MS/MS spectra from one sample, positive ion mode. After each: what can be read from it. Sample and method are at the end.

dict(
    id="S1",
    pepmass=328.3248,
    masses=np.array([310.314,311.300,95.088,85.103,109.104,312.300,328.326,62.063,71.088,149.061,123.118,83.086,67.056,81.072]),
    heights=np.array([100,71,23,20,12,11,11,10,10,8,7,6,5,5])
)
Mass differences fit NH3 to 311.300, H2O to 310.314. By mass alone: 123.118 C9H15+, 83.086 C6H11+. Retention 492 s.

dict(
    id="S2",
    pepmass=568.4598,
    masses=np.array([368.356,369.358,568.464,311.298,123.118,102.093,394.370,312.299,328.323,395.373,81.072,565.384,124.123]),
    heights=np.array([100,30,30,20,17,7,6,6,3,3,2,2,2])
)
Ion formula probably C33H62NO6+. A better scan would help confirm this. Retention 518 s.

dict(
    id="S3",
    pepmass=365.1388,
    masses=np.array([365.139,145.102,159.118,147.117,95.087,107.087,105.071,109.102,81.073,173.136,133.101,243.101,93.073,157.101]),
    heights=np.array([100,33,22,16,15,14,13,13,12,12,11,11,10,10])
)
By mass alone: 157.101 C12H13+, 147.117 C11H15+, 145.102 C11H13+, 133.101 C10H13+, 105.071 C8H9+. Retention 527 s.

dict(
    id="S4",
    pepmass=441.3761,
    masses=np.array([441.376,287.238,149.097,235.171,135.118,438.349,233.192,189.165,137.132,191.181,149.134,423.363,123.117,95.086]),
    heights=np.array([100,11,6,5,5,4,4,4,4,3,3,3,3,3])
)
Candidate ion formulas, none certain: C27H53O2S+ (score 0.10, explains 57%). By mass alone: 149.097 C10H13O+, 123.117 C9H15+, 95.086 C7H11+. Retention 538 s.

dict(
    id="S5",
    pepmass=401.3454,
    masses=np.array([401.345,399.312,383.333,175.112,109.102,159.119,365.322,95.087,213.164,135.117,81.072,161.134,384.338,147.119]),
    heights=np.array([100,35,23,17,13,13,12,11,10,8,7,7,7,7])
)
By mass alone: 135.117 C10H15+, 109.102 C8H13+. Retention 538 s.

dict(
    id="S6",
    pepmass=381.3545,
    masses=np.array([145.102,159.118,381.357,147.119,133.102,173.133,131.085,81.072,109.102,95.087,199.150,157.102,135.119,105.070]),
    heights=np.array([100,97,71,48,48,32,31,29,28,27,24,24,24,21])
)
By mass alone: 173.133 C13H17+, 157.102 C12H13+, 145.102 C11H13+, 133.102 C10H13+, 131.085 C10H11+. Retention 538 s.

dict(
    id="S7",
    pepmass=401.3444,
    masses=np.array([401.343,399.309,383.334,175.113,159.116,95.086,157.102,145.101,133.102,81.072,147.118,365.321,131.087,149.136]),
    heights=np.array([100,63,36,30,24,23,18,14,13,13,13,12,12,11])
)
Mass differences fit H2O to 383.334. By mass alone: 159.116 C12H15+, 157.102 C12H13+, 145.101 C11H13+, 133.102 C10H13+, 95.086 C7H11+. Retention 540 s.

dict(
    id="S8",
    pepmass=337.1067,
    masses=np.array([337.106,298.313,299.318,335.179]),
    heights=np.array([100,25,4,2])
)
Ion formula probably C18H18NaO5+. A better scan would help confirm this. Retention 546 s.

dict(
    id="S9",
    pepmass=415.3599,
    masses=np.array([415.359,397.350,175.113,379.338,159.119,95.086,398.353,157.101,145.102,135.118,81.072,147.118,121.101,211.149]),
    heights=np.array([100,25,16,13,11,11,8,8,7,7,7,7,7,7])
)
Mass differences fit H2O to 397.350, 2 H2O to 379.338. By mass alone: 157.101 C12H13+, 145.102 C11H13+, 121.101 C9H13+, 95.086 C7H11+. Retention 551 s.

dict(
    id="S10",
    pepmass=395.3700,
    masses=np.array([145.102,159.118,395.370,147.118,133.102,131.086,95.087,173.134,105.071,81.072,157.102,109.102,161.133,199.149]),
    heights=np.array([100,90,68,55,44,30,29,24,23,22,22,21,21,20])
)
Fragments: 159.118 C12H15+, 147.118 C11H15+, 145.102 C11H13+. C29H47+; most likely C29H50O2 as [M+H-2H2O]+. No structure assigned. Estimated probability 0.90. Retention 556 s.

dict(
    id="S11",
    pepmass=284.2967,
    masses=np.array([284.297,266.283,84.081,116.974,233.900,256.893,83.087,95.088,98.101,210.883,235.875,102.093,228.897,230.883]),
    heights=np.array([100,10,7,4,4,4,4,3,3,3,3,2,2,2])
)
Likely inorganic or metal-containing ion. A better scan would help confirm this. Estimated probability 0.65. Retention 556 s.

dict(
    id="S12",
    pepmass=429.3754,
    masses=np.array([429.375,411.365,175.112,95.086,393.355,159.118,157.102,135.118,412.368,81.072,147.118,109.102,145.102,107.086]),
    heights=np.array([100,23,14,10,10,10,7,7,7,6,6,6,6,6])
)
Peaks explained: 411.365 C29H47O+, 175.112 C12H15O+, 159.118 C12H15+, 157.102 C12H13+, 135.118 C10H15+, 95.086 C7H11+. Tentatively CCC(CCC(C)C1CCC2C3C(=O)C=C4CC(O)CCC4(C)C3CCC12C)C(C)C or a related isomer (C29H48O2, [M+H]+). Estimated probability 0.51. Retention 566 s.
Ranked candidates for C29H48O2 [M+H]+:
- CCC(CCC(C)C1CCC2C3C(=O)C=C4CC(O)CCC4(C)C3CCC12C)C(C)C, p=0.24
- 6alpha-hydroxystigmast-4-en-3-one, CCC(CCC(C)C1CCC2C3CC(O)C4=CC(=O)CCC4(C)C3CCC12C)C(C)C, p=0.10
- CCC(CCC(C)C1CCC2C3C(C=O)=C4CC(O)CCC4(C)C3CCC12C)C(C)C, p=0.05
- other, p=0.61

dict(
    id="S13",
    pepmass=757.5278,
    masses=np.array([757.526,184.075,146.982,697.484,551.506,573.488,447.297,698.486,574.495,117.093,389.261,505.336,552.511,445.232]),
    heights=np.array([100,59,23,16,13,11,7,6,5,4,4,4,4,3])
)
Ion formula probably C42H75N2NaO6P+. Another ion of the same compound would help confirm this. Estimated probability 0.75. Retention 568 s.

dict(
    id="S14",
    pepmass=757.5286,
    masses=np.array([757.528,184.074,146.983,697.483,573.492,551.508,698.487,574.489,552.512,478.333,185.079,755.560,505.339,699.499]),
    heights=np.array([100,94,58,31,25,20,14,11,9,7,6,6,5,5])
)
Ion formula probably C42H75N2NaO6P+. Another ion of the same compound would help confirm this. Estimated probability 0.77. Retention 570 s.

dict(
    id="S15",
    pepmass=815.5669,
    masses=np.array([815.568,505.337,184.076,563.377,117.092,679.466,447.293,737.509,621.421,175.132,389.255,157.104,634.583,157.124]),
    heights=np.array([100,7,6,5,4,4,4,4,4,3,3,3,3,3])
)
By mass alone: 117.092 C6H13O2+. Retention 591 s.

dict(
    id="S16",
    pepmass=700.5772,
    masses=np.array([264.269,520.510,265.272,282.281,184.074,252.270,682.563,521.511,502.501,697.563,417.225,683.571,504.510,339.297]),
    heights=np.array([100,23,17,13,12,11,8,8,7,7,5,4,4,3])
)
Assigned ions: 520.510 C34H66NO2+, 264.269 C18H34N+. A weak lead: HexCer 34:1;O2, C40H77NO8, [M+H]+. Estimated probability 0.61. Retention 599 s.

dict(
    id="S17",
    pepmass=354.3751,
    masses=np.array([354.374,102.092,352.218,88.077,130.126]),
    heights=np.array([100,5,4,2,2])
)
The ion is C23H48NO+. A better scan would help confirm this. Retention 605 s.

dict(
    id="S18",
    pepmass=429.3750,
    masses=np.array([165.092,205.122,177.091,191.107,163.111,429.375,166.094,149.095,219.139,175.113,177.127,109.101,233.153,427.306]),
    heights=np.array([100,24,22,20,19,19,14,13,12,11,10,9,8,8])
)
Fragments: 205.122 C13H17O2+, 177.091 C11H13O2+, 165.092 C10H13O2+. C29H49O2+; most likely C29H48O2 as [M+H]+. No structure assigned. Estimated probability 0.71. Retention 613 s.
Ranked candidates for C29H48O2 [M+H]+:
- C=C(C)CCCC(C)CCCC(C)CCCC1(C)CCc2c(C)c(O)c(C)c(C)c2O1, p=0.30
- C=C(C)C(CCC(C)CCCC(C)C)CCC1(C)CCc2c(C)c(O)c(C)c(C)c2O1, p=0.03
- other, p=0.67

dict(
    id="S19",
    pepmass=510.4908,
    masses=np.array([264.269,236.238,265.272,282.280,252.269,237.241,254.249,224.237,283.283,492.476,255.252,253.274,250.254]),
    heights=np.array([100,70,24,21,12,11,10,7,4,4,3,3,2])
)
Assigned ions: 282.280 C18H36NO+, 264.269 C18H34N+, 254.249 C16H32NO+, 252.269 C17H34N+, 236.238 C16H30N+, 224.237 C15H30N+. A weak lead: Cer 32:1;O2, C32H63NO3, [M+H]+. Estimated probability 0.60. Retention 615 s.

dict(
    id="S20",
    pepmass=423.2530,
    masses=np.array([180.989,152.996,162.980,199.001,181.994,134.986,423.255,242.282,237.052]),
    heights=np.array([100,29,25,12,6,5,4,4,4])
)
Ion formula probably C20H40O7P+. A better scan would help confirm this. Estimated probability 0.70. Retention 617 s.
Ranked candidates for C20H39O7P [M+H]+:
- dibutyl 2-dibutoxyphosphorylbutanedioate, CCCCOC(=O)CC(C(=O)OCCCC)P(=O)(OCCCC)OCCCC, p=0.23
- (1,4-dioctoxy-1,4-dioxobutan-2-yl)phosphonic acid, CCCCCCCCOC(=O)CC(C(=O)OCCCCCCCC)P(=O)(O)O, p=0.08
- other, p=0.69

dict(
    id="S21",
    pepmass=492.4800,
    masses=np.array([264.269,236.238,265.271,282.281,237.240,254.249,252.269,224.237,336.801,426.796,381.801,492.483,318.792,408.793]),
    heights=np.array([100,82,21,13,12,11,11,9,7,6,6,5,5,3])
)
Main product ions: 264.269 C18H34N+, 254.249 C16H32NO+, 236.238 C16H30N+. A weak lead: Cer 32:1;O2, C32H63NO3, [M+H-H2O]+. Estimated probability 0.59. Retention 618 s.

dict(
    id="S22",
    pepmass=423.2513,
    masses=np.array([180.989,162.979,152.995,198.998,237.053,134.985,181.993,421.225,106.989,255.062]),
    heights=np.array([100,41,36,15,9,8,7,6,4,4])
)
C20H40O7P+; most likely C20H39O7P as [M+H]+. No structure assigned. A better scan would help confirm this. Estimated probability 0.84. Retention 620 s.
Ranked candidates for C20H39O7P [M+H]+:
- dibutyl 2-dibutoxyphosphorylbutanedioate, CCCCOC(=O)CC(C(=O)OCCCC)P(=O)(OCCCC)OCCCC, p=0.30
- (1,4-dioctoxy-1,4-dioxobutan-2-yl)phosphonic acid, CCCCCCCCOC(=O)CC(C(=O)OCCCCCCCC)P(=O)(O)O, p=0.11
- other, p=0.59

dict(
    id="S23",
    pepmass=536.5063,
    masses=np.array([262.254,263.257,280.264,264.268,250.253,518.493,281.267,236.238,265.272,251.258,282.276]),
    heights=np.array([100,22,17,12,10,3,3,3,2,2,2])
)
Peaks explained: 280.264 C18H34NO+, 262.254 C18H32N+. A weak lead: Cer 34:2;O2, C34H65NO3, [M+H]+. Estimated probability 0.54. Retention 621 s.

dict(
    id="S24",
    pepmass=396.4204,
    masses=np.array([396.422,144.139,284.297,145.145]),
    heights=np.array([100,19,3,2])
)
Ion formula probably C26H54NO+. Retention 622 s.

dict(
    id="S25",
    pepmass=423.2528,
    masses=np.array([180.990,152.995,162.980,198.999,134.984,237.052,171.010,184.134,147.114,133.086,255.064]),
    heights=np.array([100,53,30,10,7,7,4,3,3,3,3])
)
C20H40O7P+; most likely C20H39O7P as [M+H]+. No structure assigned. A better scan would help confirm this. Estimated probability 0.72. Retention 623 s.
Ranked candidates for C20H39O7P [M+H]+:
- dibutyl 2-dibutoxyphosphorylbutanedioate, CCCCOC(=O)CC(C(=O)OCCCC)P(=O)(OCCCC)OCCCC, p=0.26
- (1,4-dioctoxy-1,4-dioxobutan-2-yl)phosphonic acid, CCCCCCCCOC(=O)CC(C(=O)OCCCCCCCC)P(=O)(O)O, p=0.10
- other, p=0.64

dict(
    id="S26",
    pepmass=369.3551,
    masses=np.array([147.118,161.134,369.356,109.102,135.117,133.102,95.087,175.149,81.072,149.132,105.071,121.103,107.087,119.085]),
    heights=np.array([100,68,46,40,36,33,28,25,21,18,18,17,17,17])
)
By mass alone: 161.134 C12H17+, 149.132 C11H17+, 135.117 C10H15+, 119.085 C9H11+, 109.102 C8H13+. Retention 627 s.

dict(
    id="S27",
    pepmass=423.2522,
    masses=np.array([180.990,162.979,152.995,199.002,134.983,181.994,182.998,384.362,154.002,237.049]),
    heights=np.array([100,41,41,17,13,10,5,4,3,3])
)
[M+H]+ of C20H39O7P; best candidate, uncertain: dibutyl 2-dibutoxyphosphorylbutanedioate, CCCCOC(=O)CC(C(=O)OCCCC)P(=O)(OCCCC)OCCCC. A better scan would help confirm this. Estimated probability 0.51. Retention 637 s.
Ranked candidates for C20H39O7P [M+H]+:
- dibutyl 2-dibutoxyphosphorylbutanedioate, CCCCOC(=O)CC(C(=O)OCCCC)P(=O)(OCCCC)OCCCC, p=0.51
- other, p=0.49

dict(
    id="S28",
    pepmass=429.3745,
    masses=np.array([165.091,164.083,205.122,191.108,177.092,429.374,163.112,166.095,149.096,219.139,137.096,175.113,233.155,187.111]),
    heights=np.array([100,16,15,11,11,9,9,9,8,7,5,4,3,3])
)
Fragment formulas: 205.122 C13H17O2+, 191.108 C12H15O2+, 177.092 C11H13O2+, 165.091 C10H13O2+. C29H49O2+; most likely C29H48O2 as [M+H]+. No structure assigned. Estimated probability 0.74. Retention 639 s.
Ranked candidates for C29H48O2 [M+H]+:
- C=C(C)CCCC(C)CCCC(C)CCCC1(C)CCc2c(C)c(O)c(C)c(C)c2O1, p=0.30
- C=C(C)C(CCC(C)CCCC(C)C)CCC1(C)CCc2c(C)c(O)c(C)c(C)c2O1, p=0.03
- other, p=0.67

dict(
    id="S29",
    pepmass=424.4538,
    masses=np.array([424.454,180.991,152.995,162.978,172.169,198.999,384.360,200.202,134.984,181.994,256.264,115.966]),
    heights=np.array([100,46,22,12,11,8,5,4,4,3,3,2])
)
Ion formula probably C28H58NO+. A better scan would help confirm this. Retention 654 s.

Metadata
Species: Homo sapiens
Instrument: maXis
Preparation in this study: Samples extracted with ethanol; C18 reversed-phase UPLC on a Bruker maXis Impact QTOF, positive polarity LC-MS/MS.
Clinical group: healthy late preterm infant
Material: feces
Method: C18 RP-UPLC maXis Impact positive mode
